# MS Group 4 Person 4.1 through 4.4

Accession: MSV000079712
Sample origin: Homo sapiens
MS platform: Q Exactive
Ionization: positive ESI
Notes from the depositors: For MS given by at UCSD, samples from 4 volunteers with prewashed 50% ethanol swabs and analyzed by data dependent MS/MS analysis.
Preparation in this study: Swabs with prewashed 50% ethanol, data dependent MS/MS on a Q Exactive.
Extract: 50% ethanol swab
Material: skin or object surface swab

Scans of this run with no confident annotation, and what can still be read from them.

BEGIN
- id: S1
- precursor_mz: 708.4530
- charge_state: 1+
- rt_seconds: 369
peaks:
89.060		100 C4H9O2+
133.086		60
611.473		26 C32H67O10+
628.499		23
177.112		21
85.102		17 C6H13+
612.488		17
117.091		11 C6H13O2+
629.503		10
87.045		9 C4H7O2+
END
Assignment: Likely formula C32H66O13S ([M+NH4]+, ion C32H70NO13S+). This scan alone may not settle the call.
Structure candidates for C32H66O13S [M+NH4]+, most likely first: CCCCCCCCCCCCCCOCCOCCOCCOCCOCCOCCOCCOCCOCCOS(=O)(=O)O, p=0.31; something else, p=0.69

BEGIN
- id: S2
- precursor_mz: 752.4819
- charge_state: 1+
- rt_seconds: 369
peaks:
89.060		100 C4H9O2+
133.086		63
656.527		32
672.525		27
177.112		23
655.499		21 C34H71O11+
85.102		15 C6H13+
673.529		13
117.091		11 C6H13O2+
87.045		10 C4H7O2+
END
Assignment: [M+NH4]+ of C34H70O14S; a weak lead is CCCCCCCCCCCCCCOCCOCCOCCOCCOCCOCCOCCOCCOCCOCCOS(=O)(=O)O or something close to it.
Structure candidates for C34H70O14S [M+NH4]+, most likely first: CCCCCCCCCCCCCCOCCOCCOCCOCCOCCOCCOCCOCCOCCOCCOS(=O)(=O)O, p=0.55; something else, p=0.45

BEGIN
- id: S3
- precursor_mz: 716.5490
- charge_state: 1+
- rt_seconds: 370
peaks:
89.060		100 C4H9O2+
133.086		62
227.128		39 C12H19O4+
227.200		25 C14H27O2+
189.112		24 C9H17O4+
125.096		22 C8H13O+
177.115		20
97.102		19 C7H13+
397.222		19
85.102		19 C6H13+
END
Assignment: Ion formula probably C36H78NO12+. This scan alone may not settle the call.
